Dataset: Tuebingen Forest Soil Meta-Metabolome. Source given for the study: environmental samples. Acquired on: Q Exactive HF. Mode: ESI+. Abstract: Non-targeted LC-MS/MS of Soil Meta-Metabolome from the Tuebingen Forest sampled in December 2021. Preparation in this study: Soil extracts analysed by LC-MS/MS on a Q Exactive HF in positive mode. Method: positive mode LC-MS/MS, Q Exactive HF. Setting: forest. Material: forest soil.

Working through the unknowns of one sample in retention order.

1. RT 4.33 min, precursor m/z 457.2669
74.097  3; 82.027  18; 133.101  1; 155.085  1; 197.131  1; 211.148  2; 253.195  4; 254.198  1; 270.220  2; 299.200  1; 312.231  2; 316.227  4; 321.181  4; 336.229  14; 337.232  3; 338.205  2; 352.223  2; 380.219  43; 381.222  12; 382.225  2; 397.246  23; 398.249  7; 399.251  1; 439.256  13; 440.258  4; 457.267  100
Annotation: Best ion formula, uncertain: C24H38N2NaO5+. This ion alone may not settle the call. Estimated probability 0.75.
Peaks:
  457.267 precursor
  439.256 C24H36N2NaO4+ loss of H2O
  397.246 C22H34N2NaO3+ loss of C2H4O2
  380.219 C22H31NNaO3+ loss of C2H7NO2
  336.229 C21H31NNaO+ loss of C3H7NO4
  321.181 C17H25N2O4+ loss of C7H13NaO
  316.227 C20H30NO2+ loss of C4H8NNaO3
  312.231 C19H31NNaO+ loss of C5H7NO4
  253.195 C19H25+
  211.148 C16H19+
  82.027 C2H5NNaO+
  74.097 C4H12N+

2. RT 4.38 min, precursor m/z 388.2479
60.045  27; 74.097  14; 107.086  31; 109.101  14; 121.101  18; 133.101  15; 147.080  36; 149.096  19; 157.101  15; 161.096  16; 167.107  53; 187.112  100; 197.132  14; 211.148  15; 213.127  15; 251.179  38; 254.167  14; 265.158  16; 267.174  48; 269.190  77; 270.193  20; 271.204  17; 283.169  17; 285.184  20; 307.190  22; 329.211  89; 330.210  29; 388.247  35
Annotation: Best ion formula, uncertain: C23H34NO4+. Estimated probability 0.82.
Peaks:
  388.247 precursor
  329.211 C21H29O3+ loss of C2H5NO
  307.190 C18H27O4+ loss of C5H7N
  283.169 C19H23O2+ loss of C4H11NO2
  269.190 C19H25O+ loss of C4H9NO3
  267.174 C19H23O+ loss of C4H11NO3
  254.167 C18H22O+•
  251.179 C19H23+ loss of C4H11NO4
  213.127 C15H17O+ loss of C8H17NO3
  211.148 C16H19+ loss of C7H15NO4
  197.132 C15H17+ loss of C8H17NO4
  187.112 C13H15O+
  167.107 C10H15O2+
  161.096 C11H13O+
  149.096 C10H13O+
  147.080 C10H11O+
  109.101 C8H13+
  107.086 C8H11+
  74.097 C4H12N+
  60.045 C2H6NO+

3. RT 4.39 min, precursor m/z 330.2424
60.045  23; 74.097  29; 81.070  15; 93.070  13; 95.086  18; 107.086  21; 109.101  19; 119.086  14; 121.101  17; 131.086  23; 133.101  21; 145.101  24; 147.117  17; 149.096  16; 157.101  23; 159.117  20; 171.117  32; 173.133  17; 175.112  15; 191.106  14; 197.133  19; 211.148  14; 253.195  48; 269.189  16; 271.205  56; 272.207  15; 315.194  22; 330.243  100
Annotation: Composition C21H32NO2+; not identified further. Estimated probability 0.96.
Peaks:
  330.243 precursor
  253.195 C19H25+ loss of C2H7NO2
  211.148 C16H19+ loss of C5H13NO2
  197.133 C15H17+ loss of C6H15NO2
  191.106 C12H15O2+ loss of C9H17N
  175.112 C12H15O+ loss of C9H17NO
  149.096 C10H13O+ loss of C11H19NO
  119.086 C9H11+
  109.101 C8H13+
  107.086 C8H11+
  95.086 C7H11+
  93.070 C7H9+
  81.070 C6H9+
  74.097 C4H12N+
  60.045 C2H6NO+

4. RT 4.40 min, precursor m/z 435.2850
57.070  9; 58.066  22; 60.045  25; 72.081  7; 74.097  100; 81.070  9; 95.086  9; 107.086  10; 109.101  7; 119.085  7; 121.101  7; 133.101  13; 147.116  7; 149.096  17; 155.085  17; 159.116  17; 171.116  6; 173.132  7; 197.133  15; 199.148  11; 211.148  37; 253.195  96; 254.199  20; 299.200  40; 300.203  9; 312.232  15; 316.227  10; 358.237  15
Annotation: C24H39N2O5+; most likely C24H35NO5 as [M+NH4]+. No structure assigned. Estimated probability 0.77.
Peaks:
  358.237 C22H32NO3+ loss of C2H7NO2
  316.227 C20H30NO2+ loss of C4H9NO3
  312.232 C21H30NO+ loss of C3H9NO4
  299.200 C20H27O2+ loss of C4H12N2O3
  253.195 C19H25+ loss of C5H14N2O5
  211.148 C16H19+
  199.148 C15H19+
  197.133 C15H17+
  155.085 C12H11+
  149.096 C10H13O+
  119.085 C9H11+
  109.101 C8H13+
  107.086 C8H11+
  95.086 C7H11+
  81.070 C6H9+
  74.097 C4H12N+
  72.081 C4H10N+
  60.045 C2H6NO+
  58.066 C3H8N+
  57.070 C4H9+

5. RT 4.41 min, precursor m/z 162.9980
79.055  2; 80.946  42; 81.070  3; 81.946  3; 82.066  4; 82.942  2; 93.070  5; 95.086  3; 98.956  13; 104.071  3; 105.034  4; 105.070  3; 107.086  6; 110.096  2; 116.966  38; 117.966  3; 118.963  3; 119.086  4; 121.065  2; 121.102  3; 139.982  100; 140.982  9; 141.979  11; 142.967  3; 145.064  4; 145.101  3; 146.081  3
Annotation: Likely inorganic or metal-containing ion. Estimated probability 0.80.

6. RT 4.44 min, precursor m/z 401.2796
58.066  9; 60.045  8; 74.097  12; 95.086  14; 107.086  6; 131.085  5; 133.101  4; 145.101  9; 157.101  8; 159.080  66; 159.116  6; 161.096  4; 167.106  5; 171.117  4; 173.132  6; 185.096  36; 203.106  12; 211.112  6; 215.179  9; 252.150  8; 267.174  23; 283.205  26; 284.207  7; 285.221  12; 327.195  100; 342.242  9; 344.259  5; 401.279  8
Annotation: Best ion formula, uncertain: C24H37N2O3+. This ion alone may not settle the call. Estimated probability 0.60.
Peaks:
  401.279 precursor
  344.259 C22H34NO2+ loss of C2H3NO
  342.242 C22H32NO2+ loss of C2H5NO
  327.195 C21H27O3+ loss of C3H10N2
  285.221 C20H29O+ loss of C4H8N2O2
  267.174 C19H23O+ loss of C5H14N2O2
  215.179 C16H23+ loss of C8H14N2O3
  211.112 C15H15O+ loss of C9H22N2O2
  203.106 C13H15O2+ loss of C11H22N2O
  185.096 C13H13O+
  167.106 C10H15O2+
  161.096 C11H13O+
  159.080 C11H11O+
  107.086 C8H11+
  95.086 C7H11+
  74.097 C4H12N+
  60.045 C2H6NO+
  58.066 C3H8N+

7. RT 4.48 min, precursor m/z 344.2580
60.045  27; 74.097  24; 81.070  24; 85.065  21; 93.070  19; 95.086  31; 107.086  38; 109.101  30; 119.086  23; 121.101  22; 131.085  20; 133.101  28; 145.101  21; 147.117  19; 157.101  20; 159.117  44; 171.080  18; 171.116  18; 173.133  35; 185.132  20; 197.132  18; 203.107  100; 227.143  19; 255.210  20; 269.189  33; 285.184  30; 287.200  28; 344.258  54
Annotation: C22H34NO2+; most likely C22H33NO2 as [M+H]+. No structure assigned. Estimated probability 0.81.
Peaks:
  344.258 precursor
  285.184 C19H25O2+ loss of C3H9N
  269.189 C19H25O+ loss of C3H9NO
  227.143 C16H19O+ loss of C6H15NO
  203.107 C13H15O2+ loss of C9H19N
  197.132 C15H17+ loss of C7H17NO2
  171.080 C12H11O+ loss of C10H23NO
  119.086 C9H11+
  109.101 C8H13+
  107.086 C8H11+
  95.086 C7H11+
  93.070 C7H9+
  85.065 C5H9O+
  81.070 C6H9+
  74.097 C4H12N+
  60.045 C2H6NO+

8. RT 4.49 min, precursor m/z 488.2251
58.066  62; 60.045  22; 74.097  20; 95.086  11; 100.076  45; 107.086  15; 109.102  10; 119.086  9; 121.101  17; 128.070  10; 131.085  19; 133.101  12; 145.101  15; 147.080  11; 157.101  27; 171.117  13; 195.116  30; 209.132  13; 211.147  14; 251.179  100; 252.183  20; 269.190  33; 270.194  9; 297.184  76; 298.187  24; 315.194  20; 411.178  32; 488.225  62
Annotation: By mass alone: 147.080 C10H11O+, 128.070 C6H10NO2+, 119.086 C9H11+, 109.102 C8H13+, 107.086 C8H11+, 100.076 C5H10NO+, 95.086 C7H11+, 74.097 C4H12N+.
